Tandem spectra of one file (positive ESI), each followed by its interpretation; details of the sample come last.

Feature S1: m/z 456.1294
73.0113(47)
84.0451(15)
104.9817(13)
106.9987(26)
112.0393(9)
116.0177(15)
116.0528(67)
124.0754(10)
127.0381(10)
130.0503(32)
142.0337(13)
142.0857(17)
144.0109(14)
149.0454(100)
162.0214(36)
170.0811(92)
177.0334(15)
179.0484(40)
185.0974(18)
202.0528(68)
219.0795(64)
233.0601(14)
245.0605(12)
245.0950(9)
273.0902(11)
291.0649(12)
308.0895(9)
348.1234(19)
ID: Best ion formula, uncertain: C16H30N3O6S3+. (p = 0.69). RT = 4.6 min.
Annotated peaks: 308.0895 = C14H18N3OS2+; 273.0902 = C11H17N2O4S+; 245.0950 = C10H17N2O3S+; 202.0528 = C8H12NO3S+; 170.0811 = C8H12NO3+; 162.0214 = C5H8NO3S+; 144.0109 = C5H6NO2S+; 142.0857 = C7H12NO2+; 142.0337 = C2H8NO6+; 130.0503 = C5H8NO3+; 127.0381 = C6H7O3+; 124.0754 = C7H10NO+; 116.0528 = C5H10NS+; 112.0393 = C5H6NO2+; 106.9987 = C3H7S2+; 84.0451 = C4H6NO+; 73.0113 = C3H5S+

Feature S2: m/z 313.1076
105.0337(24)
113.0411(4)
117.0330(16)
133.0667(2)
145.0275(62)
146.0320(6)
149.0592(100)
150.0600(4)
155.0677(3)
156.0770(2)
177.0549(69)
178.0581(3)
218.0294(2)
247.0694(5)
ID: Ion C18H17O5+, likely [M+H]+ of C18H16O5; structure open. (p = 0.84). RT = 4.6 min.
Ranked candidates: phenacyl 3-(4-hydroxy-3-methoxyphenyl)prop-2-enoate, COc1cc(C=CC(=O)OCC(=O)c2ccccc2)ccc1O as [M+H]+ (17%); 2-Feruloyl-1-(4-Hydroxyphenyl)-1,2-ethanediol, COc1cc(C=CC(=O)OCC(O)c2ccc(O)cc2)ccc1O as [M+H-H2O]+ (9%); something else (74%)
Annotated peaks: 177.0549 = C10H9O3+; 149.0592 = C9H9O2+; 145.0275 = C9H5O2+; 117.0330 = C8H5O+; 105.0337 = C7H5O+

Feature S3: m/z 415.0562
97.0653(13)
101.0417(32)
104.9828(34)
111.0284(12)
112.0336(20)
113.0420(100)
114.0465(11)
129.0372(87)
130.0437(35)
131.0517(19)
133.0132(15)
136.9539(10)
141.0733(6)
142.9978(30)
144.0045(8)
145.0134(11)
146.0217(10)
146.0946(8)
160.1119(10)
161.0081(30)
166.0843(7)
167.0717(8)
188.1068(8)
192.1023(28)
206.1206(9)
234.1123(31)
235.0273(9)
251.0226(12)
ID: Fragments with one fitting formula: 160.1119 C11H14N+, 145.0134 C5H5O5+, 142.9978 C5H3O5+, 97.0653 C6H9O+. RT = 4.8 min

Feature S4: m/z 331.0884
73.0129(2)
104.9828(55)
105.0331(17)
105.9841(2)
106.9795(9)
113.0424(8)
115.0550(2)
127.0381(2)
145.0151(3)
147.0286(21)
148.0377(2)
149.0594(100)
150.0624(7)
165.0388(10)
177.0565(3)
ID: Ranked ion formulas (unconfirmed): C11H23O7S2+, score 0.55. The first would be C11H22O7S2 as [M+H]+. Assuming C11H23O7S2+: peaks explained: 165.0388 C5H9O6+, 149.0594 C9H9O2+, 147.0286 C5H7O5+, 113.0424 C6H9S+, 106.9795 C2H3O3S+, 105.0331 C7H5O+. RT = 5.1 min

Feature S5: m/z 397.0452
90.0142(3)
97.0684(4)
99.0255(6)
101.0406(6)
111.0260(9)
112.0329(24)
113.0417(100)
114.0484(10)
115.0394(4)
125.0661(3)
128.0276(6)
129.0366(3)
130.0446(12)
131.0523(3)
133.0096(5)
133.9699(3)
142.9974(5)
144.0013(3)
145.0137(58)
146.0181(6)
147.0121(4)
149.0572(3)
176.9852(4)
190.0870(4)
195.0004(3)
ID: Fragments with one fitting formula: 145.0137 C5H5O5+, 142.9974 C5H3O5+. Ranked ion formulas (unconfirmed): C14H13N4O8S+, score 0.25. RT = 5.1 min

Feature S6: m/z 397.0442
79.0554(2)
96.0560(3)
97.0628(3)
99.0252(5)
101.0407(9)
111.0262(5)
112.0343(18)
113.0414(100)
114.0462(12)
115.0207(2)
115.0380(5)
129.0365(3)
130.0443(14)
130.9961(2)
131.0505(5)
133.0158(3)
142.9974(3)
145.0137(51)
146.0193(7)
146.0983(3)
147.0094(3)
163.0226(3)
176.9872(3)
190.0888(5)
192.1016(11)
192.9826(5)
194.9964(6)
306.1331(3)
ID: Fragments with one fitting formula: 145.0137 C5H5O5+. Ranked ion formulas (unconfirmed): C14H13N4O8S+, score 0.09. RT = 5.2 min

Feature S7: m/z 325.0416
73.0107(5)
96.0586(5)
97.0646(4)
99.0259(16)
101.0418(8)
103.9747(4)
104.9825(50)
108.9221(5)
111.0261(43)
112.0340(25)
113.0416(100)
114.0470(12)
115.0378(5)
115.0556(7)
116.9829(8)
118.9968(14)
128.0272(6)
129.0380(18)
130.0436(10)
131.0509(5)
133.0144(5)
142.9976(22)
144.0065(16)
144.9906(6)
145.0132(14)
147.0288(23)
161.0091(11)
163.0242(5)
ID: Fragments with one fitting formula: 147.0288 C5H7O5+, 145.0132 C5H5O5+, 142.9976 C5H3O5+. RT = 5.2 min

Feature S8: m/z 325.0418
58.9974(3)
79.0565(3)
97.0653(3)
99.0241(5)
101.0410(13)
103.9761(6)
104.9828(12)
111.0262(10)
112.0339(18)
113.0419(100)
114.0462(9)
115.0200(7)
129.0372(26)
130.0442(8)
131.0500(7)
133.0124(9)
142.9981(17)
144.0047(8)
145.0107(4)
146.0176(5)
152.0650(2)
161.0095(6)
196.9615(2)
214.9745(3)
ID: Fragments with one fitting formula: 142.9981 C5H3O5+. Ranked ion formulas (unconfirmed): C12H13N4O3S2+, score 0.08. RT = 5.3 min

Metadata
Source given for the study: food metagenome
Mass spectrometer: maXis
Study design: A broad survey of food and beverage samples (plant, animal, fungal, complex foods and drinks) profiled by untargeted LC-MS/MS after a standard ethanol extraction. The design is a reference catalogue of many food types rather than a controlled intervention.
Material: Onions_mature_raw
Food category: food_source_plant
Setting: solid material, frozen
Extract: ethanol-water (19:1)
Method: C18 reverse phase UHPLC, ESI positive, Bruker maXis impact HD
Study: GFOP - Food - Beverage - Data set 1
Accession: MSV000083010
